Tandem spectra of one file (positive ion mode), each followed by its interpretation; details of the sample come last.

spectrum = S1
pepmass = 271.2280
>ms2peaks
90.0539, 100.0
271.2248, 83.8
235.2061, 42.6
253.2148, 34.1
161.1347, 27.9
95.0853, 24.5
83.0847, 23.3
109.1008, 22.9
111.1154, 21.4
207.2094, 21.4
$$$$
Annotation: Best ion formula, uncertain: C16H31O3+. A better scan would help confirm this. RT = 6.1 min

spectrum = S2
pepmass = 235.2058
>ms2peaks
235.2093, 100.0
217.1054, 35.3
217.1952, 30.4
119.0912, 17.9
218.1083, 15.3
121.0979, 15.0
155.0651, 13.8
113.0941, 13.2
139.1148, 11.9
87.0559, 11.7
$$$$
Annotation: Mass differences fit H2O to 217.1952. RT = 6.0 min

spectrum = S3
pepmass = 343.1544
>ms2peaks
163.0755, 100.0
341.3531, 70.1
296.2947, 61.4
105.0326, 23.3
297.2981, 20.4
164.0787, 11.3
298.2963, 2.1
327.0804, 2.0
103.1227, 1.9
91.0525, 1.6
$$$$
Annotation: [M+H]+ of C20H22O5: Di(propylene glycol) dibenzoate, CC(COCC(C)OC(=O)c1ccccc1)OC(=O)c1ccccc1, or an isomer much like it. Some main peaks are unassigned, so the spectrum may be mixed. RT = 6.1 min

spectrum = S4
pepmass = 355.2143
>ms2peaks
107.0701, 100.0 C4H11O3+
187.0269, 23.3 C4H11O6S+
275.2586, 13.9 C16H35O3+ (SO3 lost)
89.0592, 8.0 C4H9O2+
296.2910, 5.1
108.0734, 3.6
263.2384, 3.3
276.2638, 2.9
341.1892, 2.4
205.0525, 2.0
$$$$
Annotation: Best ion formula, uncertain: C16H35O6S+. Another ion of the same compound would help confirm this. Confidence 0.63. RT = 6.0 min

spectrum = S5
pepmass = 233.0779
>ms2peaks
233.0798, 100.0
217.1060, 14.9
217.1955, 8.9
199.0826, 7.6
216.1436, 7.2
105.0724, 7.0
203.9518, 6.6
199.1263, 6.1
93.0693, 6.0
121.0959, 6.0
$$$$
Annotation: Low-mass fragments fit 121.0959 C4H13N2O2+, 93.0693 C7H9+. RT = 6.0 min

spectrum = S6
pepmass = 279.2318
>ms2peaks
279.2325, 100.0 C18H31O2+ (precursor)
95.0857, 27.2 C7H11+
123.1167, 19.1 C9H15+
109.1010, 14.9 C8H13+
81.0700, 9.1 C6H9+
209.1557, 8.1
137.1334, 8.0 C10H17+
223.1653, 7.6
93.0698, 5.6 C7H9+
173.1343, 4.8
$$$$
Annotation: Composition C18H31O2+; not identified further. Likely class: Fatty Acyls. Confidence 1.00. RT = 6.1 min

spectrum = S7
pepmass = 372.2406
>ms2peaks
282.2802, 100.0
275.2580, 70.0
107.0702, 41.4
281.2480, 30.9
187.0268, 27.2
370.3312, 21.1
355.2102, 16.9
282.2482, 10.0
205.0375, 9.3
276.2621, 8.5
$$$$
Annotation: Composition C16H38NO6S+; not identified further. A better scan would help confirm this. RT = 6.0 min

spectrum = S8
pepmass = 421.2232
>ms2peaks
341.2653, 100.0 C18H38NaO4+ (SO3 lost)
342.2715, 26.7
421.2225, 14.5 C18H38NaO7S+ (precursor)
419.2664, 3.9
343.2727, 2.9
239.1466, 2.5
405.2725, 2.4
157.1178, 2.1
109.0312, 1.7
279.1837, 1.6
$$$$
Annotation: Likely 2-[2-(2-dodecoxyethoxy)ethoxy]ethyl hydrogen sulfate, CCCCCCCCCCCCOCCOCCOCCOS(=O)(=O)O or a close isomer (C18H38O7S, [M+Na]+). Confidence 0.71. RT = 6.1 min.
Candidates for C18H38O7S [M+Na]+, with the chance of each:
71% 2-[2-(2-dodecoxyethoxy)ethoxy]ethyl hydrogen sulfate, CCCCCCCCCCCCOCCOCCOCCOS(=O)(=O)O
29% none of these

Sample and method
Species named by the depositors: Homo sapiens
MS platform: maXis
Study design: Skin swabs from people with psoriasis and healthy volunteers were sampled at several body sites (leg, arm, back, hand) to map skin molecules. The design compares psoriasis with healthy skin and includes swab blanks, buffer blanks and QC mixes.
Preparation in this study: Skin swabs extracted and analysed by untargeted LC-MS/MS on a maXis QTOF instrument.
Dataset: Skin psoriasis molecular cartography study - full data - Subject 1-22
Keywords: Skin, Psoriasis
Accession: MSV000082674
